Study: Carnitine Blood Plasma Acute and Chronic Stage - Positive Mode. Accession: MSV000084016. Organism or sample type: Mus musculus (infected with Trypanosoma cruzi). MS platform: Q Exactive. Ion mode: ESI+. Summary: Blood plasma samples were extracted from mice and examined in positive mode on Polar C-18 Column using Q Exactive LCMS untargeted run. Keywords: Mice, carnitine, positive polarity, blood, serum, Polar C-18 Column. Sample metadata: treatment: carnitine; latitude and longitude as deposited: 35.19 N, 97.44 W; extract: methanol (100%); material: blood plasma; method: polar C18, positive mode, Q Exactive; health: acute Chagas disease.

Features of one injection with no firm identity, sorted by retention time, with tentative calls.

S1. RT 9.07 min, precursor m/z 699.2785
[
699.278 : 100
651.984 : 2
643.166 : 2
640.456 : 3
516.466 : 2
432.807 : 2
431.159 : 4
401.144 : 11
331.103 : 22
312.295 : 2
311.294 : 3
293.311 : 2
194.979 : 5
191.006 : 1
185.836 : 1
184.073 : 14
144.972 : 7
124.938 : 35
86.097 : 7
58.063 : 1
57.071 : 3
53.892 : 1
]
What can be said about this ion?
Small ions: 86.097 C5H12N+, 57.071 C4H9+.

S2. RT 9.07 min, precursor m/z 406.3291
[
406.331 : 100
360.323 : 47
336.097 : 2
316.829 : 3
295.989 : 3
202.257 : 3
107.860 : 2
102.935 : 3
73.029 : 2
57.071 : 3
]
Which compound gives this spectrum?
The ion is C23H45NNaO3+. This ion alone may not settle the call.

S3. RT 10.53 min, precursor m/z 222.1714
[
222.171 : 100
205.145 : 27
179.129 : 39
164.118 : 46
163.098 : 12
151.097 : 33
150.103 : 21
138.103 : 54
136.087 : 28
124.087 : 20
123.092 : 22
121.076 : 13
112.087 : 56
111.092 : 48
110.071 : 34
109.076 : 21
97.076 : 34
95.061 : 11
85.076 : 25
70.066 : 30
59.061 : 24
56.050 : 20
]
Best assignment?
Ion C11H20N5+, likely [M+H]+ of C11H19N5; structure open. This scan alone may not settle the call. Estimated probability 0.78.
Assigned peaks: 56.050 C3H6N+; 59.061 C2H7N2+; 70.066 C4H8N+; 85.076 C4H9N2+; 95.061 C5H7N2+; 97.076 C5H9N2+; 109.076 C6H9N2+; 110.071 C5H8N3+; 111.092 C6H11N2+; 112.087 C5H10N3+; 121.076 C7H9N2+; 123.092 C7H11N2+ (C4H9N3 lost); 124.087 C6H10N3+ (C5H10N2 lost); 136.087 C7H10N3+ (C4H10N2 lost); 138.103 C7H12N3+ (C4H8N2 lost); 150.103 C8H12N3+ (C3H8N2 lost); 151.097 C7H11N4+ (C4H9N lost); 163.098 C8H11N4+ (C3H9N lost); 164.118 C9H14N3+ (C2H6N2 lost); 179.129 C9H15N4+ (C2H5N lost); 205.145 C11H17N4+ (NH3 lost); 222.171 C11H20N5+ (precursor)

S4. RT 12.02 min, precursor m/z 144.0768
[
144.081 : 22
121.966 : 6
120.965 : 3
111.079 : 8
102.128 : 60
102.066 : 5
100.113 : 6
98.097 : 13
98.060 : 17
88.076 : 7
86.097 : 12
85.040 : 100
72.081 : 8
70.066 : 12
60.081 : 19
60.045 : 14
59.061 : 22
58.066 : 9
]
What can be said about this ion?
Best ion formula, uncertain: C5H10N3O2+. Estimated probability 0.54.
Assigned peaks: 58.066 C3H8N+ (C2H2N2O2 lost); 59.061 C2H7N2+ (C3H3NO2 lost); 60.045 C2H6NO+ (C3H4N2O lost); 60.081 C3H10N+ (C2N2O2 lost); 70.066 C4H8N+ (CH2N2O2 lost); 72.081 C4H10N+ (CN2O2 lost); 85.040 C3H5N2O+ (C2H5NO lost); 88.076 C4H10NO+ (CN2O lost); 102.066 C3H8N3O+ (C2H2O lost)

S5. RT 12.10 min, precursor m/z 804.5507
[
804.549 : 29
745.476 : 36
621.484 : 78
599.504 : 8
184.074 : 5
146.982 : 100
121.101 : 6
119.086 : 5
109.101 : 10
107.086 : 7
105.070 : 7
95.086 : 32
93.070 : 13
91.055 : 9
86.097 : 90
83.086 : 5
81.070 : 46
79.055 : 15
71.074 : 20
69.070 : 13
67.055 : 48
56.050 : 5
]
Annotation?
Tentatively the lipid PC 36:4 (C44H80NO8P, [M+Na]+). Estimated probability 0.59.
Assigned peaks: 56.050 C3H6N+; 67.055 C5H7+; 69.070 C5H9+; 79.055 C6H7+; 81.070 C6H9+; 83.086 C6H11+; 86.097 C5H12N+; 91.055 C7H7+; 93.070 C7H9+; 95.086 C7H11+; 105.070 C8H9+; 107.086 C8H11+; 109.101 C8H13+; 119.086 C9H11+; 121.101 C9H13+; 146.982 C2H5NaO4P+; 804.549 C44H80NNaO8P+ (precursor)
